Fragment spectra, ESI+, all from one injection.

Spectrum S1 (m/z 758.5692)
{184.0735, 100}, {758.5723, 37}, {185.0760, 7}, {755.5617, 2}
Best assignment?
A weak lead: PC 34:2, C42H80NO8P, [M+H]+. RT 9.7 min.
Annotated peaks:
184.0735 C5H15NO4P+
758.5723 C42H81NO8P+ precursor

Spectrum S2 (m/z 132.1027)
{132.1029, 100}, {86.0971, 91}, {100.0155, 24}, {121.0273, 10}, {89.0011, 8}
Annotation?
Likely formula C6H13NO2 ([M+H]+, ion C6H14NO2+). RT 9.7 min.
Chance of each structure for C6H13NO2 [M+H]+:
Leucine, CC(C)CC(N)C(=O)O, p=0.27
Isoleucine, CCC(C)C(N)C(=O)O, p=0.05
not listed, p=0.68
Annotated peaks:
86.0971 C5H12N+ (loss of CH2O2)
132.1029 C6H14NO2+ precursor

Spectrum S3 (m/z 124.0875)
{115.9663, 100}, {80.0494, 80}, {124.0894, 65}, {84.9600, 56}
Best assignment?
Likely formula C6H9N3 ([M+H]+, ion C6H10N3+). RT 9.8 min.

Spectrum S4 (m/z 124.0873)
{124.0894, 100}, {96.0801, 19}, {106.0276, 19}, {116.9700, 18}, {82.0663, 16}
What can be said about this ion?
Likely formula C6H9N3 ([M+H]+, ion C6H10N3+). RT 9.9 min.

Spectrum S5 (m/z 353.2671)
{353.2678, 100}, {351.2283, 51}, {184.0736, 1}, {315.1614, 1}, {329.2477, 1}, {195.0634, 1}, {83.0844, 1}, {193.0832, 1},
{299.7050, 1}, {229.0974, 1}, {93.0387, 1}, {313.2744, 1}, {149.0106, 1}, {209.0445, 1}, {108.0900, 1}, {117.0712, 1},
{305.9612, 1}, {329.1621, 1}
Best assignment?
Tentative composition C19H38NaO4+. This ion alone may not settle the call. RT 10.0 min.

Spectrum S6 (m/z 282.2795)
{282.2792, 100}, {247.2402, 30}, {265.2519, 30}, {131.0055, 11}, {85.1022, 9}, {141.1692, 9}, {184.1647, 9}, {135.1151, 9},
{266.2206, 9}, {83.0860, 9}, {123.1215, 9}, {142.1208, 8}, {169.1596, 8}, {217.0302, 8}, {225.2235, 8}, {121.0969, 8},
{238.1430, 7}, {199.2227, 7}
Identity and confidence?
Ion formula C18H36NO+; adduct and structure open. RT 10.1 min.

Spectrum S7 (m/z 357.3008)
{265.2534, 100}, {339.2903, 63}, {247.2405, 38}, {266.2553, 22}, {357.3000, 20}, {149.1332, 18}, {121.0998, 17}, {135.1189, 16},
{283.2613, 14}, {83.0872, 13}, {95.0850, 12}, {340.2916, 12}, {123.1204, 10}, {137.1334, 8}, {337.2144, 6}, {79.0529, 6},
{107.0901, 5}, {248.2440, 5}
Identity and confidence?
Ion formula C21H41O4+; adduct and structure open. A better scan would help confirm this. RT 10.2 min.
Annotated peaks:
95.0850 C7H11+
137.1334 C10H17+
149.1332 C11H17+
265.2534 C18H33O+ (loss of C3H8O3)
339.2903 C21H39O3+ (loss of H2O)
357.3000 C21H41O4+ precursor

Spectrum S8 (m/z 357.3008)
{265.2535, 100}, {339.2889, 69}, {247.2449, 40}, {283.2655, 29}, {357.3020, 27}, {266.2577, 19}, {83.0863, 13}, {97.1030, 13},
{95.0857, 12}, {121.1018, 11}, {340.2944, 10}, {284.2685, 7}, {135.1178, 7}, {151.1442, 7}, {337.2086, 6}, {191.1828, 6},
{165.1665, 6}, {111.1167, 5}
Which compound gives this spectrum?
Ion formula C21H41O4+; adduct and structure open. A better scan would help confirm this. RT 10.3 min.
Annotated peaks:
83.0863 C6H11+
95.0857 C7H11+
111.1167 C8H15+
121.1018 C9H13+
135.1178 C10H15+
265.2535 C18H33O+ (loss of C3H8O3)
283.2655 C18H35O2+ (loss of C3H6O2)
357.3020 C21H41O4+ precursor

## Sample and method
Instrument: maXis
Study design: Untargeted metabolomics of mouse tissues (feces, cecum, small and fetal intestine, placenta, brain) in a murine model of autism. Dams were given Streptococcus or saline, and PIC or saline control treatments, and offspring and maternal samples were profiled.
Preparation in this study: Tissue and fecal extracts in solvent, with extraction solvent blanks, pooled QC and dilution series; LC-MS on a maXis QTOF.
Run type: pooled QC
Dataset: CalTech murine model autism study
